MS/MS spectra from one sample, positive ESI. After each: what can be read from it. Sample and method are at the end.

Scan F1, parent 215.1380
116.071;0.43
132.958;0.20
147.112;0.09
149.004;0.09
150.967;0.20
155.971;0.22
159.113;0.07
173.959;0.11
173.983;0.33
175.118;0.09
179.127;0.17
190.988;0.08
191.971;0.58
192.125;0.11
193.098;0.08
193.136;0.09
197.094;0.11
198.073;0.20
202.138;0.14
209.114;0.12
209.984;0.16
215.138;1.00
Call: Ion formula C10H19N2O3+; adduct and structure open. This scan alone may not settle the call. Some main peaks are unassigned, so the spectrum may be mixed. tR 1.6 min.

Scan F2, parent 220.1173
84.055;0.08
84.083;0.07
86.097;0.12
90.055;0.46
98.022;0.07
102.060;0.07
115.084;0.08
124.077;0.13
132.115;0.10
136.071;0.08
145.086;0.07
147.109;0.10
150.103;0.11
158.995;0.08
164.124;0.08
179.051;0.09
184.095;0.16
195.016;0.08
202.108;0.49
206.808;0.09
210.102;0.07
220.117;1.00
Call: Ion formula C9H18NO5+; adduct and structure open. tR 1.7 min.

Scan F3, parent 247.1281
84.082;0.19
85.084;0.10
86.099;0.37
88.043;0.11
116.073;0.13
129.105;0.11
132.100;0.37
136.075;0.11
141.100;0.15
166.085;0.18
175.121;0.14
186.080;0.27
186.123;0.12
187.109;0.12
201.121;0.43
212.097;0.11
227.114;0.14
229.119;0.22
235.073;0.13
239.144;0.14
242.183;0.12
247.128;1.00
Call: Best ion formula, uncertain: C10H19N2O5+. tR 1.6 min.

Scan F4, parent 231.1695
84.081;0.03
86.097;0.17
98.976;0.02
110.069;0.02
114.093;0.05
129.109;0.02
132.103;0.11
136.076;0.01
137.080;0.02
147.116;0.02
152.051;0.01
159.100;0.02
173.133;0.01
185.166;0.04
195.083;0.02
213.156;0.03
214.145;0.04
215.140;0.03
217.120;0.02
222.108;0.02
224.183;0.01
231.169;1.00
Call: Ion C11H23N2O3+, likely [M+H]+ of C11H22N2O3; structure open. tR 1.8 min.

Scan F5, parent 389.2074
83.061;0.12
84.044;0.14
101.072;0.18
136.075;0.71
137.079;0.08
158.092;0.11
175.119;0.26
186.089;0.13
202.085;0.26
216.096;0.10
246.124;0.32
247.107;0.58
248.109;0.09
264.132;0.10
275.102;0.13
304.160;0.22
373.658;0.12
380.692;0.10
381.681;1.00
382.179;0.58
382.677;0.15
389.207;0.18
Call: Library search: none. No confident formula. Small ions: 84.044 C4H6NO+, 83.061 C4H7N2+. tR 1.6 min.

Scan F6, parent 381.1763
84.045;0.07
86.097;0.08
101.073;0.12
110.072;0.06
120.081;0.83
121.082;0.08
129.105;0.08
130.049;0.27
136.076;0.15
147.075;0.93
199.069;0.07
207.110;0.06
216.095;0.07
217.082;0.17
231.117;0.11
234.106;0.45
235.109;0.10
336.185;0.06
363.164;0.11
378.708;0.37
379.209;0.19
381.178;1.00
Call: [M+H]+ of C17H24N4O6; a weak lead is Phe-Ser-Gln, NC(=O)CCC(NC(=O)C(CO)NC(=O)C(N)Cc1ccccc1)C(=O)O or something close to it. Likely class: Polypeptides. (p = 0.61). tR 1.7 min.
Chance of each structure for C17H24N4O6 [M+H]+: Phe-Ser-Gln, NC(=O)CCC(NC(=O)C(CO)NC(=O)C(N)Cc1ccccc1)C(=O)O, p=0.61; other, p=0.39
Fragment ions: 84.045 C4H6NO+; 86.097 C5H12N+; 120.081 C8H10N+; 136.076 C8H10NO+; 147.075 C5H11N2O3+; 217.082 C8H13N2O5+; 363.164 C17H23N4O5+ (loss of H2O); 381.178 C17H25N4O6+ (precursor)

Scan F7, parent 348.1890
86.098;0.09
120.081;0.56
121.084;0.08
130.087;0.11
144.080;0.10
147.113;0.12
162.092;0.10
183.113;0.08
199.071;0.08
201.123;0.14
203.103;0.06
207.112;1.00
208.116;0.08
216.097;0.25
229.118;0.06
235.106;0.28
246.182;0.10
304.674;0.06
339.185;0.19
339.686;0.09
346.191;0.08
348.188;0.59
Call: Ion C16H27N3NaO4+, likely [M+Na]+ of C16H27N3O4; structure open. Another ion of the same compound would help confirm this. (p = 0.77). tR 1.9 min.
Fragment ions: 120.081 C8H10N+; 144.080 C10H10N+; 147.113 C6H15N2O2+; 162.092 C10H12NO+; 183.113 C9H15N2O2+; 199.071 C8H11N2O4+; 201.123 C9H17N2O3+; 207.112 C11H15N2O2+; 216.097 C8H14N3O4+; 229.118 C10H17N2O4+; 235.106 C12H15N2O3+; 348.188 C16H27N3NaO4+ (precursor)

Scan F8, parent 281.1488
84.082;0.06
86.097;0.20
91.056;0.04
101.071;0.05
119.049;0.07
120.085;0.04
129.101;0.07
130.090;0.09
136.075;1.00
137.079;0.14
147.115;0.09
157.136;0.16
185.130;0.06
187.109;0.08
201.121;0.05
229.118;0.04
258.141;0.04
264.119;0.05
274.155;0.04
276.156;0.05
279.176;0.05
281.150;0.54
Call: Likely Tyrosyl-Valine, CC(C)C(NC(=O)C(N)Cc1ccc(O)cc1)C(=O)O or a close isomer (C14H20N2O4, [M+H]+). Likely class: Carboxylic acids and derivatives. This scan alone may not settle the call. (p = 0.81). tR 1.7 min.
Chance of each structure for C14H20N2O4 [M+H]+: Tyrosyl-Valine, CC(C)C(NC(=O)C(N)Cc1ccc(O)cc1)C(=O)O, p=0.39; CCCC(NC(=O)C(N)Cc1ccc(O)cc1)C(=O)O (in silico), p=0.04; other, p=0.57
Fragment ions: 86.097 C5H12N+; 101.071 C4H9N2O+; 119.049 C8H7O+; 129.101 C6H13N2O+; 136.075 C8H10NO+; 229.118 C10H17N2O4+ (loss of C4H4); 281.150 C14H21N2O4+ (precursor)

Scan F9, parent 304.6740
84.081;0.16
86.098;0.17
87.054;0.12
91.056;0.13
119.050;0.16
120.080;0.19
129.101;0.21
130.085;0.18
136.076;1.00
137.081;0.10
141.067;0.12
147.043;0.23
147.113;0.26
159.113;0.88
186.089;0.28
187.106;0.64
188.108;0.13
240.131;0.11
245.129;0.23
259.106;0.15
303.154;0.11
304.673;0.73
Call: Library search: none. No confident formula. Small ions: 84.081 C5H10N+. Commonly read as 84.081 (lysine or pipecolate immonium), though other structures fit. tR 1.9 min.

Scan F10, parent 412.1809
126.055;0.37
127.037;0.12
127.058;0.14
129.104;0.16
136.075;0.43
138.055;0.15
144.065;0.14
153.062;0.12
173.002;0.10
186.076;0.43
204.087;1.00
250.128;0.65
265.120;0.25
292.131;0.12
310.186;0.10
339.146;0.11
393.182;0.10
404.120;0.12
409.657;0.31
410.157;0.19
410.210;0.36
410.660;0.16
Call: Ion C16H30NO11+, likely [M+H]+ of C16H29NO11; structure open. Likely class: Organooxygen compounds. (p = 0.81). tR 1.6 min.
Chance of each structure for C16H29NO11 [M+H]+: CCOC1OC(CO)C(O)C(OC2OC(CO)C(O)C(O)C2NC(C)=O)C1O, p=0.14; COC1OC(CO)C(O)C(OC)C1OC1OC(CO)C(O)C(O)C1NC(C)=O, p=0.05; COOC1OC(OC2C(O)C(CO)OC(OC)C2NC(C)=O)C(O)C(O)C1C, p=0.04; other, p=0.77
Fragment ions: 126.055 C6H8NO2+; 136.075 C8H10NO+; 138.055 C7H8NO2+; 144.065 C6H10NO3+; 186.076 C8H12NO4+; 204.087 C8H14NO5+; 250.128 C10H20NO6+; 310.186 C13H28NO7+

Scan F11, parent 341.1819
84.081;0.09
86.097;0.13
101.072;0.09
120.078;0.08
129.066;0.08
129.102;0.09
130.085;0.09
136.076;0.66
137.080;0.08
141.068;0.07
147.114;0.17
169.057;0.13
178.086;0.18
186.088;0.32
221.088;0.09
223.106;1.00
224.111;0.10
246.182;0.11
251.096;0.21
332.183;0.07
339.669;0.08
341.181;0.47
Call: Best ion formula, uncertain: C15H25N4O5+. The call may need more than this one scan. (p = 0.61). tR 1.8 min.
Chance of each structure for C15H24N4O5 [M+H]+: Pro-Gln-Pro, NC(=O)CCC(NC(=O)C1CCCN1)C(=O)N1CCCC1C(=O)O, p=0.29; other, p=0.71
Fragment ions: 84.081 C5H10N+; 86.097 C5H12N+; 129.066 C5H9N2O2+; 129.102 C6H13N2O+; 136.076 C8H10NO+; 178.086 C10H12NO2+; 221.088 C6H13N4O5+; 246.182 C14H22N4+•; 341.181 C15H25N4O5+ (precursor)

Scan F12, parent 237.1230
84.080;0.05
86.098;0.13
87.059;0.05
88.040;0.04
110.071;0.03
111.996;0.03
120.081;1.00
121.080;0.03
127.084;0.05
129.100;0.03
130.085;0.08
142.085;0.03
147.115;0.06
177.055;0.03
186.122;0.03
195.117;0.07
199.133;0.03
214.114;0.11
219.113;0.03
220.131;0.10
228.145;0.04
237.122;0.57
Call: Ion C12H17N2O3+, likely [M+H]+ of C12H16N2O3; structure open. Likely class: Carboxylic acids and derivatives. (p = 0.90). tR 1.7 min.
Fragment ions: 84.080 C5H10N+; 88.040 C3H6NO2+; 120.081 C8H10N+; 237.122 C12H17N2O3+ (precursor)

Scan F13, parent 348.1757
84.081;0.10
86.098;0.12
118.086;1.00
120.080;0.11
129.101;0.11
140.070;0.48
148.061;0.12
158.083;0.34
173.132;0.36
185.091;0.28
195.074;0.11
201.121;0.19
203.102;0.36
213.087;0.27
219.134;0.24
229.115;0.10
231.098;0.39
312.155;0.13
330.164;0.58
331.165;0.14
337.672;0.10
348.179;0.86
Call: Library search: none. Formula candidates: C14H26N3O7+, score 0.77. If right, neutral C14H25N3O7, [M+H]+. Assuming C14H26N3O7+: assigned ions: 330.164 C14H24N3O6+, 312.155 C14H22N3O5+, 231.098 C9H15N2O5+, 219.134 C9H19N2O4+, 213.087 C9H13N2O4+, 203.102 C8H15N2O4+, 173.132 C13H17+, 148.061 C5H10NO4+, 140.070 C7H10NO2+, 120.080 C8H10N+, 118.086 C5H12NO2+, 84.081 C5H10N+. Mass differences fit 2 H2O to 312.155, C5H7NO3 to 219.134. tR 1.6 min.

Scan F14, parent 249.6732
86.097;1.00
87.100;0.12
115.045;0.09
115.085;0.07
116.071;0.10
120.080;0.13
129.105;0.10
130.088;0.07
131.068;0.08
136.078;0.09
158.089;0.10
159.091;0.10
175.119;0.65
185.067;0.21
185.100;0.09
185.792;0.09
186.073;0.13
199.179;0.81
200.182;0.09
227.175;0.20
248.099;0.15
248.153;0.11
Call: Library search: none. No confident formula. tR 1.9 min.

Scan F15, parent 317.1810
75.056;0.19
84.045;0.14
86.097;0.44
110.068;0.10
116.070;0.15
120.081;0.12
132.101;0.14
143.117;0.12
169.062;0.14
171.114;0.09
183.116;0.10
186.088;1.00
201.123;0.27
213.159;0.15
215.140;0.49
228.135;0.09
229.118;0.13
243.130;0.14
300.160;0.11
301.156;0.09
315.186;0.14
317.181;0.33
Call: Ion C13H25N4O5+, likely [M+H]+ of C13H24N4O5; structure open. This scan alone may not settle the call. (p = 0.89). tR 1.7 min.
Fragment ions: 75.056 C2H7N2O+; 84.045 C4H6NO+; 86.097 C5H12N+; 116.070 C5H10NO2+; 120.081 C8H10N+; 132.101 C6H14NO2+; 143.117 C7H15N2O+; 186.088 C7H12N3O3+; 201.123 C9H17N2O3+; 213.159 C11H21N2O2+; 229.118 C10H17N2O4+ (loss of C3H8N2O); 317.181 C13H25N4O5+ (precursor)

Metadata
Organism or sample type: Mus musculus
Acquired on: maXis
Preparation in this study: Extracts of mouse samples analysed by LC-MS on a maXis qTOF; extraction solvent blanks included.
Sample: model: MUP-uPA; genotype: wild type
Dataset: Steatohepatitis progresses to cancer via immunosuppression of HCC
Tags: HCC, NAFLD, NASH
